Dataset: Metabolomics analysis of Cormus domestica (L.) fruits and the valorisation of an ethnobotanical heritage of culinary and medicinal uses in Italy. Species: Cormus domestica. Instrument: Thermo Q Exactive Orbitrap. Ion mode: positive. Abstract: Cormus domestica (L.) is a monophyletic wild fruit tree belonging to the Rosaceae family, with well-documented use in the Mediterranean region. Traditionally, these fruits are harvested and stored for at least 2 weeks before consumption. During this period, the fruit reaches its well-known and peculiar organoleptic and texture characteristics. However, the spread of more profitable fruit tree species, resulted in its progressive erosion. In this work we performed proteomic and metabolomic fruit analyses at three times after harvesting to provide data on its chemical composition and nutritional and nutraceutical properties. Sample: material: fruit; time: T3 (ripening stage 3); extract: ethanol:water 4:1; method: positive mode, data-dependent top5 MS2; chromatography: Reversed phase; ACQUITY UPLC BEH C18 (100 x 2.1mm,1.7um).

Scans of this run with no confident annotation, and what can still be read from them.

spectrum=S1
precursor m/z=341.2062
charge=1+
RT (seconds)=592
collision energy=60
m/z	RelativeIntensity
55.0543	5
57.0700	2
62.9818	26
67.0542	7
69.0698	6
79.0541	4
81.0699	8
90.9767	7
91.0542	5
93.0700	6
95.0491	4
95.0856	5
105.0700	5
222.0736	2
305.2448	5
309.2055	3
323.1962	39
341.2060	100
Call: Neutral losses: H2O to 323.1962. By mass alone: 105.0700 C8H9+, 95.0856 C7H11+, 95.0491 C6H7O+, 93.0700 C7H9+, 91.0542 C7H7+, 81.0699 C6H9+, 79.0541 C6H7+, 69.0698 C5H9+, 67.0542 C5H7+, 57.0700 C4H9+, 55.0543 C4H7+.

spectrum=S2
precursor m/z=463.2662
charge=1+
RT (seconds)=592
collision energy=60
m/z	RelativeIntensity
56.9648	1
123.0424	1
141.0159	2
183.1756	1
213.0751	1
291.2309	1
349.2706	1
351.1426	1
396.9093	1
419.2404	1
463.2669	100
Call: Tentative composition C24H40NaO7+. May be an in-source fragment.
Annotated peaks: 123.0424 = C5H8NaO2+ | 141.0159 = C4H6NaO4+ | 213.0751 = C10H13O5+ | 349.2706 = C20H38NaO3+ (loss of C4H2O4) | 351.1426 = C16H24NaO7+ (loss of C8H16) | 419.2404 = C22H36NaO6+ (loss of C2H4O) | 463.2669 = C24H40NaO7+ (precursor)

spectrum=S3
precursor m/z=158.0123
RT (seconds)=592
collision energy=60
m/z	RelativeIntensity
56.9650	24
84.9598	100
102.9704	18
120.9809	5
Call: Likely calcium adduct ion: CaC4H8NO3+.
